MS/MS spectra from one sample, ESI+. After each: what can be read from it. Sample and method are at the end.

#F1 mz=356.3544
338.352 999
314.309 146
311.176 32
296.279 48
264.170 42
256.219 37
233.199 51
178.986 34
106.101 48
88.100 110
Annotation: Tentative composition C22H46NO2+. Much of the strong signal is not assigned to this ion. Retention time: 20.2 min.

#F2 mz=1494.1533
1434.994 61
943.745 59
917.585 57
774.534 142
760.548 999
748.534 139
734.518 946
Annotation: Tentative composition C80H164N2NaO16P2+. This ion alone may not settle the call. Much of the strong signal is not assigned to this ion. Retention time: 20.5 min.

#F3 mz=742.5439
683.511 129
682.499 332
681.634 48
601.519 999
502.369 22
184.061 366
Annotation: Tentative composition C41H77NO8P+. This scan alone may not settle the call. Retention time: 20.1 min.

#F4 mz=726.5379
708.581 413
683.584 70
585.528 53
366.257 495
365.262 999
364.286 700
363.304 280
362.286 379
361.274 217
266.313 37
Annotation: Tentative composition C41H75NO7P+. The selected precursor is its M+2 isotope peak. Confidence 0.81. Retention time: 20.3 min.

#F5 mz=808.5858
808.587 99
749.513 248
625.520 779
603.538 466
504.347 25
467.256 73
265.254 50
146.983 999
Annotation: Composition C44H84NNaO8P+; not identified further. Confidence 0.95. Retention time: 20.8 min.
Assigned peaks: 146.983: C2H5NaO4P+; 265.254: C18H33O+; 467.256: C23H41NaO6P+; 603.538: C39H71O4+; 749.513: C41H75NaO8P+ loss of C3H9N; 808.587: precursor

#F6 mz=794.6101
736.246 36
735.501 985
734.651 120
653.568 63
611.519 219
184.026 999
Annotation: Tentative composition C46H85NO7P+. This scan alone may not settle the call. Retention time: 20.2 min.

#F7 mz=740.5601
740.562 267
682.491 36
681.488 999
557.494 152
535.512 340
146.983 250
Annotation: A weak lead: PC O-32:1, C40H80NO7P, [M+Na]+. Confidence 0.55. Retention time: 20.0 min.
Assigned peaks: 146.983: C2H5NaO4P+; 535.512: C35H67O3+; 681.488: C37H71NaO7P+ loss of C3H9N; 740.562: precursor

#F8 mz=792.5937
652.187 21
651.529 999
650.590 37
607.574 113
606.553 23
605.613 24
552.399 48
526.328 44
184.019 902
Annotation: Tentative composition C46H83NO7P+. Retention time: 20.1 min.

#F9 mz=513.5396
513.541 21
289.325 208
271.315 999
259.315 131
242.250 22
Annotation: Likely inorganic or metal-containing ion. This scan alone may not settle the call. Confidence 0.78. Retention time: 19.8 min.

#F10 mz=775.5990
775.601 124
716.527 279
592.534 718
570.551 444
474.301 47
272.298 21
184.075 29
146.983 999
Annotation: Tentative composition C42H84N2O8P+. This scan alone may not settle the call. Confidence 0.73. Retention time: 19.6 min.
Assigned peaks: 474.301: C24H45NO6P+; 592.534: C37H70NO4+; 716.527: C39H75NO8P+ loss of C3H9N; 775.601: precursor

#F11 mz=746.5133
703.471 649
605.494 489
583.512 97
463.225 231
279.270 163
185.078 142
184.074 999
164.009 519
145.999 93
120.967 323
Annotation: Tentative composition C41H74NNaO7P+. Confidence 0.72. Retention time: 20.4 min.
Assigned peaks: 145.999: C2H6NNaO3P+; 164.009: C2H8NNaO4P+; 279.270: C19H35O+; 463.225: C23H37NaO6P+; 583.512: C39H67O3+; 605.494: C39H66NaO3+; 703.471: C39H69NaO7P+ loss of C2H5N

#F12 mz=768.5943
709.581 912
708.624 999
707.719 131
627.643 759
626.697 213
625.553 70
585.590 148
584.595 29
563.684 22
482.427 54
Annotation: Tentative composition C44H83NO7P+. Much of the strong signal is not assigned to this ion. Retention time: 20.1 min.

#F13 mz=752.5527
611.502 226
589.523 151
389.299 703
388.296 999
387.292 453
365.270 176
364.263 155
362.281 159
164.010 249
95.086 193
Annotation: Low-mass fragments fit 95.086 C7H11+. Formula: undetermined. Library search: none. Retention time: 20.5 min.

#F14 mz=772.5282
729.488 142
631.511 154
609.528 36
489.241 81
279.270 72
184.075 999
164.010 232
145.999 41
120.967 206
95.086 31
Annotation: Tentative composition C43H76NNaO7P+. Confidence 0.76. Retention time: 20.5 min.
Assigned peaks: 145.999: C2H6NNaO3P+; 164.010: C2H8NNaO4P+; 279.270: C19H35O+; 489.241: C25H39NaO6P+; 729.488: C41H71NaO7P+ loss of C2H5N

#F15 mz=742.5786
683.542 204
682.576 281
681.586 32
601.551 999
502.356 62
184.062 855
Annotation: Tentative composition C42H81NO7P+. Confidence 0.69. Retention time: 20.3 min.
Assigned peaks: 184.062: C8H10NO4+; 683.542: C40H76O6P+ loss of C2H5NO

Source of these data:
Sample origin: Homo sapiens
Instrument: LTQ Orbitrap Velos
Preparation in this study: Bligh-Dyer chloroform/methanol/water extraction with internal standards; reverse-phase CSH C18 LC-MS/MS on Velos Orbitrap, positive mode, 34 min gradient.
Study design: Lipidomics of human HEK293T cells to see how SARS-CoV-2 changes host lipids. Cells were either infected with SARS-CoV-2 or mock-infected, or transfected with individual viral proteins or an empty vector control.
Run details: material: cells; strain: HEK293T; treatment: viral protein N plasmid; time: 48 h
Title: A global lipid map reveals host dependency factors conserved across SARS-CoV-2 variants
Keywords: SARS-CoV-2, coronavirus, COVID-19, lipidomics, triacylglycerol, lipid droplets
